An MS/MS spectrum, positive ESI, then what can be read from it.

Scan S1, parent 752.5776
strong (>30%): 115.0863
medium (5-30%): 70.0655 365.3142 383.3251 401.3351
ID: By mass alone: 115.0863 C5H11N2O+, 70.0655 C4H8N+. tR 1077 s.

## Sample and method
Organism or sample type: Lutibacter oceani
Mass spectrometer: Q Exactive Plus
Study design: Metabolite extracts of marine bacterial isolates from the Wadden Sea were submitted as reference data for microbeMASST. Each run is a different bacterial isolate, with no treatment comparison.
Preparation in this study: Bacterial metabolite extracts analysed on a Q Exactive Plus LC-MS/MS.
Setting: Wadden Sea isolate
Material: bacterial metabolite extract
Data set: microbeMASST submission MPI Bremen
MassIVE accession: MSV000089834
